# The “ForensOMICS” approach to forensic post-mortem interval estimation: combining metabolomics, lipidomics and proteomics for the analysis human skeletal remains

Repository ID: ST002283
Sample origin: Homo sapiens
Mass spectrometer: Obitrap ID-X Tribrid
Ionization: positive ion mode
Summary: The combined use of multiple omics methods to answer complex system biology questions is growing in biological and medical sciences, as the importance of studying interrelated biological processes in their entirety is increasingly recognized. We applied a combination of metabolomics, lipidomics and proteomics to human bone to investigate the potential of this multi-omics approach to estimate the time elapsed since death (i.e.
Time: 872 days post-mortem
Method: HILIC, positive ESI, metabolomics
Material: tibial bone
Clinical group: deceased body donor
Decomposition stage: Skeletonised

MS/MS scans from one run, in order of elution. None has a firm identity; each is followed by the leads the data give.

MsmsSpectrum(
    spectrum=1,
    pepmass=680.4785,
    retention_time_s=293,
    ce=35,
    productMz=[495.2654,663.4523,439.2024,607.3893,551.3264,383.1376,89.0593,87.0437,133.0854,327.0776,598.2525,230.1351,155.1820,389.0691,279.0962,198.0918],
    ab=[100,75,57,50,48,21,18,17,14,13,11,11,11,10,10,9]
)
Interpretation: Precursor loses NH3 to 663.4523. Fragment formulas: 663.4523 C42H64O4P+, 495.2654 C30H40O4P+. C42H67NO4P+; most likely C42H63O4P as [M+NH4]+. No structure assigned. Likely class: Organic phosphoric acids and derivatives. Confidence 0.86.
Candidates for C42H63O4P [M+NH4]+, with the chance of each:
- Tris(2,4-di-tert-butylphenyl)phosphate, CC(C)(C)c1ccc(OP(=O)(Oc2ccc(C(C)(C)C)cc2C(C)(C)C)Oc2ccc(C(C)(C)C)cc2C(C)(C)C)c(C(C)(C)C)c1, p=30%
- other, p=70%

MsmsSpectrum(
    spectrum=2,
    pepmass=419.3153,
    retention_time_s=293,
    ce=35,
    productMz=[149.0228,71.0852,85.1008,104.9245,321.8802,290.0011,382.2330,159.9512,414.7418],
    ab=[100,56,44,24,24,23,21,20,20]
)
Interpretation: C26H43O4+; most likely C26H42O4 as [M+H]+. No structure assigned. Likely class: Benzene and substituted derivatives. This scan alone may not settle the call. Confidence 0.72.
Candidates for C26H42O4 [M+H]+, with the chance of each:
- Diisononyl phthalate, CC(C)CCCCCCOC(=O)c1ccccc1C(=O)OCCCCCCC(C)C, p=12%
- Octyl decyl phthalate, CCCCCCCCCCOC(=O)c1ccccc1C(=O)OCCCCCCCC, p=3%
- other, p=85%

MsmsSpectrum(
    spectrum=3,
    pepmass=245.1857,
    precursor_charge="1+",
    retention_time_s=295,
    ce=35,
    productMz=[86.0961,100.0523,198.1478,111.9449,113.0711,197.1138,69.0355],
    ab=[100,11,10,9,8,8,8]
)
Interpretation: Main product ions: 198.1478 C11H20NO2+, 113.0711 C5H9N2O+, 86.0961 C5H12N+. Best ion formula, uncertain: C12H25N2O3+. Likely class: Carboxylic acids and derivatives. Confidence 0.65.
Candidates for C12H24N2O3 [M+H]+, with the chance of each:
- H-Leu-Ile-OH, CCC(C)C(NC(=O)C(N)CC(C)C)C(=O)O, p=5%
- Leucylleucine, CC(C)CC(N)C(=O)NC(CC(C)C)C(=O)O, p=5%
- CCN(CC)CCC(=O)NC(C(=O)O)C(C)C (in silico), p=4%
- other, p=86%

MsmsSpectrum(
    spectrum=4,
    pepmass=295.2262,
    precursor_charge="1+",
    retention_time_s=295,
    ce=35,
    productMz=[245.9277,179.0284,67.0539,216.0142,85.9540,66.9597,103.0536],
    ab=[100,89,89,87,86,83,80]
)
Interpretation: Main product ions: 103.0536 C8H7+, 67.0539 C5H7+. Best ion formula, uncertain: C18H31O3+. Much of the strong signal is not assigned to this ion.

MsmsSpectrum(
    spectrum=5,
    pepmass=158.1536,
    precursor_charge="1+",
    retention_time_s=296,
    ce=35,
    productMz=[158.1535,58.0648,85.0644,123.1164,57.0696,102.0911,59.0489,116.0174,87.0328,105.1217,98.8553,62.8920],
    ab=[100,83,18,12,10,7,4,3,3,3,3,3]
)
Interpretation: Precursor loses H2O + NH3 to 123.1164. Assigned ions: 123.1164 C9H15+, 85.0644 C5H9O+, 58.0648 C3H8N+, 57.0696 C4H9+. Likely 2,2,6,6-Tetramethyl-4-piperidinol, CC1(C)CC(O)CC(C)(C)N1 (C9H19NO, [M+H]+). Confidence 0.76.
Candidates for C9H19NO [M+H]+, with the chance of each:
- 2,2,6,6-Tetramethyl-4-piperidinol, CC1(C)CC(O)CC(C)(C)N1, p=76%
- other, p=24%

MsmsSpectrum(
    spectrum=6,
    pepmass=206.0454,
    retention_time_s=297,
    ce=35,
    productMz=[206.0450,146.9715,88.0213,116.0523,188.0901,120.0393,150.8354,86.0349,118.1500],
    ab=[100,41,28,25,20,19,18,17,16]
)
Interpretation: Precursor loses C3H9N to 146.9715. Likely choline sulfate, C[N+](C)(C)CCOS(=O)(=O)[O-] (C5H13NO4S, [M+Na]+). Likely class: Organic sulfuric acids and derivatives. This scan alone may not settle the call. Confidence 0.75.
Candidates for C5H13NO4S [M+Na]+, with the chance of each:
- choline sulfate, C[N+](C)(C)CCOS(=O)(=O)[O-], p=75%
- other, p=25%

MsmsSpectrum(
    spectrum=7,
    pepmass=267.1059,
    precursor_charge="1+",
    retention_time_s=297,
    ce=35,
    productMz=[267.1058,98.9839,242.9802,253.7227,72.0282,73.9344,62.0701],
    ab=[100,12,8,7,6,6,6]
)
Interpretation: Ion formula C9H16N4NaO4+; adduct and structure open. Another ion of the same compound would help confirm this.

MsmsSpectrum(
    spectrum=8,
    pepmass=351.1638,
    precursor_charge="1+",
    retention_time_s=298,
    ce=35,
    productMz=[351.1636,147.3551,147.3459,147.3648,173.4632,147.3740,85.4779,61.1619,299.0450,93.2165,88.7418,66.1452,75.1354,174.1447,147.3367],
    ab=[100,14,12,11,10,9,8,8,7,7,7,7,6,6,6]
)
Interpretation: Ion formula C14H24N4NaO5+; adduct and structure open. Another ion of the same compound would help confirm this.

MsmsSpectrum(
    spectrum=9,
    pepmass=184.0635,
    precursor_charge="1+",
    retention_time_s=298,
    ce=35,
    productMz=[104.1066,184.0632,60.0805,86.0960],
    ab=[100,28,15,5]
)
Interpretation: Precursor loses SO3 to 104.1066. Fragments: 104.1066 C5H14NO+, 86.0960 C5H12N+, 60.0805 C3H10N+. Likely choline sulfate, C[N+](C)(C)CCOS(=O)(=O)[O-] (C5H13NO4S, [M+H]+). Likely class: Organic sulfuric acids and derivatives. Confidence 0.82.
Candidates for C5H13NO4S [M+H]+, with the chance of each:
- choline sulfate, C[N+](C)(C)CCOS(=O)(=O)[O-], p=82%
- other, p=18%

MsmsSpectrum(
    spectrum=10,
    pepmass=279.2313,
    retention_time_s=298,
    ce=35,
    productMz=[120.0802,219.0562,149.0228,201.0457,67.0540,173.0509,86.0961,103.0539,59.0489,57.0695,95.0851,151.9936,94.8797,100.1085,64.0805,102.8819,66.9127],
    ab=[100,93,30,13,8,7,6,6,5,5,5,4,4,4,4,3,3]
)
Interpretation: No formula scored well. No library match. The spectrum may be mixed.

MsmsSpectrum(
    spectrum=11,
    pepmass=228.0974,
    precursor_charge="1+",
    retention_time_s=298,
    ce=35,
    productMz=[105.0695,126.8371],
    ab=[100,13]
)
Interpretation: Best ion formula, uncertain: C9H14N3O4+. This scan alone may not settle the call. Confidence 0.86.

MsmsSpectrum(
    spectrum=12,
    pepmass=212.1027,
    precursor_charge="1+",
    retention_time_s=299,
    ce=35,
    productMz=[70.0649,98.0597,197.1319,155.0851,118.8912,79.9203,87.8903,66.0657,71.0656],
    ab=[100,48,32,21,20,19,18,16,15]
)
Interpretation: Ion formula C9H14N3O3+; adduct and structure open. This scan alone may not settle the call. Confidence 0.95.

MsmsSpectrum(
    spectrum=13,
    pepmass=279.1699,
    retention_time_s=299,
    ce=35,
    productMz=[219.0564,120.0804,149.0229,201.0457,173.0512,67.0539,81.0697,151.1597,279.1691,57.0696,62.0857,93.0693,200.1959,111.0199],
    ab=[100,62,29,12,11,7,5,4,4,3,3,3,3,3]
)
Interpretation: Assigned ions: 149.0229 C8H5O3+, 120.0804 C8H10N+, 81.0697 C6H9+, 67.0539 C5H7+. Best ion formula, uncertain: C15H23N2O3+. The spectrum may be mixed.

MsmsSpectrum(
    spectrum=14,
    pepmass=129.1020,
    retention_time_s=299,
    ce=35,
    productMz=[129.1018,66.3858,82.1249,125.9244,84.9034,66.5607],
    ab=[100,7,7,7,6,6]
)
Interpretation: Ion formula C6H13N2O+; adduct and structure open. This scan alone may not settle the call.

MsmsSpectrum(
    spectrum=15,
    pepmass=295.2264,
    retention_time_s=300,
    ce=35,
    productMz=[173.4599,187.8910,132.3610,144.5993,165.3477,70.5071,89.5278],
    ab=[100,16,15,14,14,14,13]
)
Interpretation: Ion formula C18H31O3+; adduct and structure open. This scan alone may not settle the call. Much of the strong signal is not assigned to this ion.
